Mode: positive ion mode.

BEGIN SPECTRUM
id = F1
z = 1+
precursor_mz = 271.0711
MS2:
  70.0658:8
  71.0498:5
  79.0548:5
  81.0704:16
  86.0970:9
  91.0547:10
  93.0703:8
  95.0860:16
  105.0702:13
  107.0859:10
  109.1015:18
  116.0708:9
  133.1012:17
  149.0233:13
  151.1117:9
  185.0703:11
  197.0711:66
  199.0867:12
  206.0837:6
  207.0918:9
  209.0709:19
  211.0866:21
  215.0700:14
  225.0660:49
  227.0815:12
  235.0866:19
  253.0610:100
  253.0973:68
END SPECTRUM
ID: Mass differences fit H2O to 253.0610, CO2 to 227.0815, CH2O2 to 225.0660, C2H2O3 to 197.0711. Fragments with one fitting formula: 151.1117 C10H15O+, 133.1012 C10H13+, 116.0708 C5H10NO2+, 107.0859 C8H11+, 105.0702 C8H9+, 93.0703 C7H9+, 91.0547 C7H7+, 86.0970 C5H12N+, 81.0704 C6H9+, 79.0548 C6H7+, 71.0498 C4H7O+, 70.0658 C4H8N+. tR 9.3 min.

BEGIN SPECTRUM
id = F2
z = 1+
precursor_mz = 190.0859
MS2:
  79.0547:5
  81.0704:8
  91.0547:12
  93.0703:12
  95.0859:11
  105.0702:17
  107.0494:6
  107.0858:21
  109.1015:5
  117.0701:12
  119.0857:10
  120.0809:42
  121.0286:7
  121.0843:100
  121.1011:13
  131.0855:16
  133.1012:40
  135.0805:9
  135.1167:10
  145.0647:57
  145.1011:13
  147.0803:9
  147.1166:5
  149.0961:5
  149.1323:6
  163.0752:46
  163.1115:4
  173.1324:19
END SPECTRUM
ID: Ion formula probably C11H12NO2+. tR 9.4 min.
Peaks: 163.0752 = C10H11O2+ (HCN lost); 147.0803 = C10H11O+ (HNCO lost); 145.0647 = C10H9O+ (CH3NO lost); 135.0805 = C9H11O+ (C2HNO lost); 131.0855 = C10H11+ (CHNO2 lost); 121.0286 = C7H5O2+ (C4H7N lost); 120.0809 = C8H10N+ (C3H2O2 lost); 119.0857 = C9H11+ (C2HNO2 lost); 117.0701 = C9H9+ (C2H3NO2 lost); 107.0858 = C8H11+ (C3HNO2 lost); 107.0494 = C7H7O+ (C4H5NO lost); 105.0702 = C8H9+ (C3H3NO2 lost); 93.0703 = C7H9+ (C4H3NO2 lost); 91.0547 = C7H7+ (C4H5NO2 lost); 81.0704 = C6H9+; 79.0547 = C6H7+

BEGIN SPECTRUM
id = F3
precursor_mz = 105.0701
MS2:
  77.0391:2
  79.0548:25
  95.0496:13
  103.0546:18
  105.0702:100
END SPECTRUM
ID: The ion is C8H9+. tR 9.5 min.

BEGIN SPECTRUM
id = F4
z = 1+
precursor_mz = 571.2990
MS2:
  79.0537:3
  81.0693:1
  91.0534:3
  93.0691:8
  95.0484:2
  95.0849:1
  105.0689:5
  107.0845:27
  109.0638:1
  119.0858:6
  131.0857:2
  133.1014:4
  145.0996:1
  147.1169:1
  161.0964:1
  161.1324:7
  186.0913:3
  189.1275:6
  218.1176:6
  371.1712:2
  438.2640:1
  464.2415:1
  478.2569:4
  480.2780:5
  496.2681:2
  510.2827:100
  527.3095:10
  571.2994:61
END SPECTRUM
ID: Tentatively COC1CCC=C(C)C(=O)Nc2cc(O)c(C)c(c2)C(O)C(C)CC(OC)C(O)C(C)C=C(C)C1OC(N)=O or a related isomer (C29H44N2O8, [M+Na]+). tR 9.5 min.
Peaks: 571.2994 = precursor; 527.3095 = C28H44N2NaO6+ (CO2 lost); 510.2827 = C28H41NNaO6+ (CH3NO2 lost); 478.2569 = C27H37NNaO5+ (C2H7NO3 lost); 218.1176 = C13H16NO2+; 189.1275 = C13H17O+; 161.1324 = C12H17+; 133.1014 = C10H13+; 119.0858 = C9H11+; 93.0691 = C7H9+

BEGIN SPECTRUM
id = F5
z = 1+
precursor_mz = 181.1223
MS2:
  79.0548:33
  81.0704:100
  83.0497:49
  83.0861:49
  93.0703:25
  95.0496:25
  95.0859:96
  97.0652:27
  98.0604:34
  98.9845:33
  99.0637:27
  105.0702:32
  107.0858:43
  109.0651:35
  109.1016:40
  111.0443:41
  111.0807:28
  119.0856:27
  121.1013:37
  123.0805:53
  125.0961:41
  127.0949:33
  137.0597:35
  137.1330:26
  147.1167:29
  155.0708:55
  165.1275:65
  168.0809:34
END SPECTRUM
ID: Mass differences fit CO2 to 137.1330, C2H4O2 to 121.1013. Fragments with one fitting formula: 165.1275 C11H17O+, 147.1167 C11H15+, 137.1330 C10H17+, 125.0961 C8H13O+, 123.0805 C8H11O+, 121.1013 C9H13+, 119.0856 C9H11+, 111.0807 C7H11O+, 111.0443 C6H7O2+, 109.1016 C8H13+, 109.0651 C7H9O+, 107.0858 C8H11+, 105.0702 C8H9+, 97.0652 C6H9O+, 95.0859 C7H11+, 95.0496 C6H7O+, 93.0703 C7H9+, 83.0861 C6H11+, 83.0497 C5H7O+, 81.0704 C6H9+, 79.0548 C6H7+. tR 9.3 min.

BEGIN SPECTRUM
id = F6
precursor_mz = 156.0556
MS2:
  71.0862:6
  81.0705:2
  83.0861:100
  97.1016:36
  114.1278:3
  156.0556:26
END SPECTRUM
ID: No annotation. tR 9.4 min.

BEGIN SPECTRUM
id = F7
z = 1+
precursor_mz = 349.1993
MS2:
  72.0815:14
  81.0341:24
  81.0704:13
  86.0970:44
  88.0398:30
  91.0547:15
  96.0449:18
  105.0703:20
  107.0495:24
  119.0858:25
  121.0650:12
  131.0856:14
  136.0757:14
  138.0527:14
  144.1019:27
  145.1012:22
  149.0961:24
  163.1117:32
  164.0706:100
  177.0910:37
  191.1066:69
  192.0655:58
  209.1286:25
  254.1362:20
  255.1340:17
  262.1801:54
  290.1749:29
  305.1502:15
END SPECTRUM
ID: Fragments with one fitting formula: 163.1117 C11H15O+, 149.0961 C10H13O+, 145.1012 C11H13+, 144.1019 C7H14NO2+, 136.0757 C8H10NO+, 131.0856 C10H11+, 121.0650 C8H9O+, 119.0858 C9H11+, 107.0495 C7H7O+, 105.0703 C8H9+, 96.0449 C5H6NO+, 91.0547 C7H7+, 88.0398 C3H6NO2+, 86.0970 C5H12N+, 81.0704 C6H9+, 81.0341 C5H5O+, 72.0815 C4H10N+. tR 9.3 min.

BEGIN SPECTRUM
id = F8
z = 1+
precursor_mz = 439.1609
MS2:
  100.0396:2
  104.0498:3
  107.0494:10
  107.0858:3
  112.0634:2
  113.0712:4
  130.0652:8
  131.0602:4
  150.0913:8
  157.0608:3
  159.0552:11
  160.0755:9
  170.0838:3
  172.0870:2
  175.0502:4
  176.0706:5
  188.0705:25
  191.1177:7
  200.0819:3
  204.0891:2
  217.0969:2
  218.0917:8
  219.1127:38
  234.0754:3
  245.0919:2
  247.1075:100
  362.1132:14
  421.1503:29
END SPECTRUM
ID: Tentatively O-thaxtomin A, CN1C(=O)C(O)(Cc2ccccc2O)N(C)C(=O)C1Cc1c[nH]c2cccc([N+](=O)[O-])c12 or a related isomer (C22H22N4O6, [M+H]+). Class: Carboxylic acids and derivatives. tR 9.5 min.
Peaks: 421.1503 = C22H21N4O5+ (H2O lost); 362.1132 = C20H16N3O4+ (C2H7NO2 lost); 247.1075 = C13H15N2O3+; 219.1127 = C12H15N2O2+; 191.1177 = C11H15N2O+; 188.0705 = C11H10NO2+; 176.0706 = C10H10NO2+; 175.0502 = C9H7N2O2+; 160.0755 = C10H10NO+; 159.0552 = C9H7N2O+; 150.0913 = C9H12NO+; 130.0652 = C9H8N+; 113.0712 = C5H9N2O+; 107.0494 = C7H7O+

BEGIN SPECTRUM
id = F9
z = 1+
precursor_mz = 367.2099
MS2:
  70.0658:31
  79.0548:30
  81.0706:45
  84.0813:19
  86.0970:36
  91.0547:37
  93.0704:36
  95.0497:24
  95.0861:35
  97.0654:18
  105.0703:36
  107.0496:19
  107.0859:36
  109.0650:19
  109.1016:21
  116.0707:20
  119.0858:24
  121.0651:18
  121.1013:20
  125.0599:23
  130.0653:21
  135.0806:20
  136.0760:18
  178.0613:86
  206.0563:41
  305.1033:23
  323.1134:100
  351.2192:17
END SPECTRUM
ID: Fragments with one fitting formula: 136.0760 C8H10NO+, 135.0806 C9H11O+, 130.0653 C9H8N+, 125.0599 C7H9O2+, 121.1013 C9H13+, 121.0651 C8H9O+, 119.0858 C9H11+, 116.0707 C5H10NO2+, 109.1016 C8H13+, 109.0650 C7H9O+, 107.0859 C8H11+, 107.0496 C7H7O+, 105.0703 C8H9+, 97.0654 C6H9O+, 95.0861 C7H11+, 95.0497 C6H7O+, 93.0704 C7H9+, 91.0547 C7H7+, 86.0970 C5H12N+, 84.0813 C5H10N+, 81.0706 C6H9+, 79.0548 C6H7+, 70.0658 C4H8N+. tR 9.2 min.

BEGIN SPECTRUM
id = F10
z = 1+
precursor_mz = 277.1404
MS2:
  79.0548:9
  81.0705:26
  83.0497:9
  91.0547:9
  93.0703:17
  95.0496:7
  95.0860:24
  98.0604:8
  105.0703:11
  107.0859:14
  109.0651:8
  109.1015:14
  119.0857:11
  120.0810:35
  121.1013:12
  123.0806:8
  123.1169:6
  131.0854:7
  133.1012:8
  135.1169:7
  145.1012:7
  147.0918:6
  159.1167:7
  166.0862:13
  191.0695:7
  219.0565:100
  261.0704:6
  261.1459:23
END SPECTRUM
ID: Fragments with one fitting formula: 135.1169 C10H15+, 133.1012 C10H13+, 123.1169 C9H15+, 123.0806 C8H11O+, 121.1013 C9H13+, 119.0857 C9H11+, 109.1015 C8H13+, 109.0651 C7H9O+, 107.0859 C8H11+, 105.0703 C8H9+, 98.0604 C5H8NO+, 95.0860 C7H11+, 95.0496 C6H7O+, 93.0703 C7H9+, 91.0547 C7H7+, 83.0497 C5H7O+, 81.0705 C6H9+, 79.0548 C6H7+. tR 9.3 min.

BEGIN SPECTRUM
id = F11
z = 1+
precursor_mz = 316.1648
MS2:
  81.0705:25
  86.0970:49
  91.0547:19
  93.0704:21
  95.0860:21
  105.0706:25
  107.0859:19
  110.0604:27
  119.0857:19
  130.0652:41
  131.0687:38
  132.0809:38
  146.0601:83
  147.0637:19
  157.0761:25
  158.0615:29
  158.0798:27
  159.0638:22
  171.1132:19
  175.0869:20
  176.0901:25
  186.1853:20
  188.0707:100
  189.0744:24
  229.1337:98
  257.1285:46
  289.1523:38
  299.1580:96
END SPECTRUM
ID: Fragments with one fitting formula: 171.1132 C8H15N2O2+, 157.0761 C10H9N2+, 132.0809 C9H10N+, 130.0652 C9H8N+, 119.0857 C9H11+, 110.0604 C6H8NO+, 107.0859 C8H11+, 105.0706 C8H9+, 95.0860 C7H11+, 93.0704 C7H9+, 91.0547 C7H7+, 86.0970 C5H12N+, 81.0705 C6H9+. tR 9.3 min.

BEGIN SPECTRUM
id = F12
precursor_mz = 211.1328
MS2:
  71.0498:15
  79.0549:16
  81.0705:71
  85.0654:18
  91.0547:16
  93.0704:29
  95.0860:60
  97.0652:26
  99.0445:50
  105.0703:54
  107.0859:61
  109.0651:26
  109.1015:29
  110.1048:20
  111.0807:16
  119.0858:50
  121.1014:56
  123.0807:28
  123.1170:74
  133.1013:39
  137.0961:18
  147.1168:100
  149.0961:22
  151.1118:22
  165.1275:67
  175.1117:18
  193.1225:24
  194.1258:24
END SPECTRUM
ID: Mass differences fit H2O to 193.1225, CH2O2 to 165.1275, C2H4O2 to 151.1118, CH2O2 + H2O to 147.1168. Fragments with one fitting formula: 165.1275 C11H17O+, 151.1118 C10H15O+, 149.0961 C10H13O+, 147.1168 C11H15+, 137.0961 C9H13O+, 133.1013 C10H13+, 123.1170 C9H15+, 123.0807 C8H11O+, 121.1014 C9H13+, 119.0858 C9H11+, 111.0807 C7H11O+, 109.1015 C8H13+, 109.0651 C7H9O+, 107.0859 C8H11+, 105.0703 C8H9+, 99.0445 C5H7O2+, 97.0652 C6H9O+, 95.0860 C7H11+, 93.0704 C7H9+, 91.0547 C7H7+, 85.0654 C5H9O+, 81.0705 C6H9+, 79.0549 C6H7+, 71.0498 C4H7O+. tR 9.5 min.

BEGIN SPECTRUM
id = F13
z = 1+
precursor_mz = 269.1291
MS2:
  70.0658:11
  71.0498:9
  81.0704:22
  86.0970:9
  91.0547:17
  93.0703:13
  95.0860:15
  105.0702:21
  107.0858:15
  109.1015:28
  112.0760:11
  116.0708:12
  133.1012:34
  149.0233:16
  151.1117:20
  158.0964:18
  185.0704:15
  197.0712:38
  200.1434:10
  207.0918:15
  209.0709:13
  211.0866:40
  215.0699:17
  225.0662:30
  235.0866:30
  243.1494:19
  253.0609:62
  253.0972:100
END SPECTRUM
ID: Fragments with one fitting formula: 158.0964 C11H12N+, 151.1117 C10H15O+, 133.1012 C10H13+, 116.0708 C5H10NO2+, 109.1015 C8H13+, 107.0858 C8H11+, 105.0702 C8H9+, 95.0860 C7H11+, 93.0703 C7H9+, 91.0547 C7H7+, 86.0970 C5H12N+, 81.0704 C6H9+, 71.0498 C4H7O+, 70.0658 C4H8N+. tR 9.3 min.

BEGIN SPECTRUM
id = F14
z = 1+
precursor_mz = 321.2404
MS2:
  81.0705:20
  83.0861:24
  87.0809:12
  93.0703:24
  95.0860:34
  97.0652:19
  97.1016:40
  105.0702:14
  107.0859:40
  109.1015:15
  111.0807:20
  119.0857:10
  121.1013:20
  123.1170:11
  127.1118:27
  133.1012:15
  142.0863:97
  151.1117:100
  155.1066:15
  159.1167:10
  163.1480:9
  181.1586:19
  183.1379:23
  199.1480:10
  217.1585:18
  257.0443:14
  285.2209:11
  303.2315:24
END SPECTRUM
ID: Ion formula probably C18H34NaO3+. The call may need more than this one scan. tR 9.3 min.
Peaks: 183.1379 = C11H19O2+; 181.1586 = C12H21O+; 163.1480 = C12H19+; 159.1167 = C12H15+; 155.1066 = C9H15O2+; 151.1117 = C10H15O+; 133.1012 = C10H13+; 127.1118 = C8H15O+; 123.1170 = C9H15+; 121.1013 = C9H13+; 119.0857 = C9H11+; 111.0807 = C7H11O+; 109.1015 = C8H13+; 107.0859 = C8H11+; 105.0702 = C8H9+; 97.1016 = C7H13+; 97.0652 = C6H9O+; 95.0860 = C7H11+; 93.0703 = C7H9+; 87.0809 = C5H11O+; 83.0861 = C6H11+; 81.0705 = C6H9+

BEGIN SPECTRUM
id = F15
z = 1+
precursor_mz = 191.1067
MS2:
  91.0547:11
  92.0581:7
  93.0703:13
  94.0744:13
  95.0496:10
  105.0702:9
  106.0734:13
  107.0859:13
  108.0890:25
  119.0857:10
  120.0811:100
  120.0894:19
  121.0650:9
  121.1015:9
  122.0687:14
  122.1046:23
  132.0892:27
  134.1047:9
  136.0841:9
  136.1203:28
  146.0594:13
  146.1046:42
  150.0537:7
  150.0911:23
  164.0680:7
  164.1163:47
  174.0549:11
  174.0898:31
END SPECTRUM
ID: Fragments with one fitting formula: 121.1015 C9H13+, 121.0650 C8H9O+, 120.0811 C8H10N+, 119.0857 C9H11+, 107.0859 C8H11+, 105.0702 C8H9+, 95.0496 C6H7O+, 93.0703 C7H9+, 91.0547 C7H7+. tR 9.3 min.

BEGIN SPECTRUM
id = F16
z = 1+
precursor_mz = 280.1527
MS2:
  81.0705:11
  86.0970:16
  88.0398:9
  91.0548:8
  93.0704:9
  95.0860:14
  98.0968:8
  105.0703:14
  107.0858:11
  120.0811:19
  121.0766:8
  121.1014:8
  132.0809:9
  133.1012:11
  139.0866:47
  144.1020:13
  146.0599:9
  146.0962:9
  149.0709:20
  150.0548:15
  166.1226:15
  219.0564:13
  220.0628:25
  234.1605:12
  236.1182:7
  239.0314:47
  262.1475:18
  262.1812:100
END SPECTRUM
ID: Fragments with one fitting formula: 166.1226 C10H16NO+, 146.0962 C10H12N+, 144.1020 C7H14NO2+, 133.1012 C10H13+, 132.0809 C9H10N+, 121.1014 C9H13+, 121.0766 C7H9N2+, 120.0811 C8H10N+, 107.0858 C8H11+, 98.0968 C6H12N+, 95.0860 C7H11+, 93.0704 C7H9+, 88.0398 C3H6NO2+, 86.0970 C5H12N+, 81.0705 C6H9+. tR 9.3 min.

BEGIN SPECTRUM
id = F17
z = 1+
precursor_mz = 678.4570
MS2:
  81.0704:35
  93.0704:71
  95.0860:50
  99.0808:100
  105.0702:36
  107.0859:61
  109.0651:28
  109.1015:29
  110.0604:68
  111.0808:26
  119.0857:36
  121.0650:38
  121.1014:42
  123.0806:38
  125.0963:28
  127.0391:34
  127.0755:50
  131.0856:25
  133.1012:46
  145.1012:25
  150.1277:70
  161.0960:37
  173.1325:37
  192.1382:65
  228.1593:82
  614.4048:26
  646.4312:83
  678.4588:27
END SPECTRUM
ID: Ion formula probably C38H64NO9+. tR 9.4 min.
Peaks: 678.4588 = precursor; 646.4312 = C37H60NO8+ (CH4O lost); 614.4048 = C36H56NO7+ (C2H8O2 lost); 228.1593 = C12H22NO3+; 192.1382 = C12H18NO+; 173.1325 = C13H17+; 161.0960 = C11H13O+; 150.1277 = C10H16N+; 145.1012 = C11H13+; 133.1012 = C10H13+; 131.0856 = C10H11+; 127.0755 = C7H11O2+; 127.0391 = C6H7O3+; 125.0963 = C8H13O+; 123.0806 = C8H11O+; 121.1014 = C9H13+; 121.0650 = C8H9O+; 119.0857 = C9H11+; 111.0808 = C7H11O+; 110.0604 = C6H8NO+; 109.1015 = C8H13+; 109.0651 = C7H9O+; 107.0859 = C8H11+; 105.0702 = C8H9+; 99.0808 = C6H11O+; 95.0860 = C7H11+; 93.0704 = C7H9+; 81.0704 = C6H9+

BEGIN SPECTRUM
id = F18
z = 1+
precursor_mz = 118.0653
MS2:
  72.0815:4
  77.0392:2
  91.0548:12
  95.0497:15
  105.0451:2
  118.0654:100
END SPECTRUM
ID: The ion is C8H8N+. This scan alone may not settle the call. tR 9.4 min.

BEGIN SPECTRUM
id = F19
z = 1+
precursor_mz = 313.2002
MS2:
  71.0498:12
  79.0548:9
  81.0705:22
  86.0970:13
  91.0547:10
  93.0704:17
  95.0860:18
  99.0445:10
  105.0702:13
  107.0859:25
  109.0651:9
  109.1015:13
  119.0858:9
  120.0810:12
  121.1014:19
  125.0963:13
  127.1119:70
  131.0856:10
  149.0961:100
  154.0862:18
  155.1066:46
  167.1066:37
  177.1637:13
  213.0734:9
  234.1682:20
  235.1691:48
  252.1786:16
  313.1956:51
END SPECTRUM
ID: Fragments with one fitting formula: 155.1066 C9H15O2+, 149.0961 C10H13O+, 131.0856 C10H11+, 127.1119 C8H15O+, 125.0963 C8H13O+, 121.1014 C9H13+, 120.0810 C8H10N+, 119.0858 C9H11+, 109.1015 C8H13+, 109.0651 C7H9O+, 107.0859 C8H11+, 105.0702 C8H9+, 99.0445 C5H7O2+, 95.0860 C7H11+, 93.0704 C7H9+, 91.0547 C7H7+, 86.0970 C5H12N+, 81.0705 C6H9+, 79.0548 C6H7+, 71.0498 C4H7O+. tR 9.3 min.

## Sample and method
Organism: Streptomyces scabies
Mass spectrometer: Q Exactive
Extract: methanol
Genotype: knockout
Medium: MYM
Study: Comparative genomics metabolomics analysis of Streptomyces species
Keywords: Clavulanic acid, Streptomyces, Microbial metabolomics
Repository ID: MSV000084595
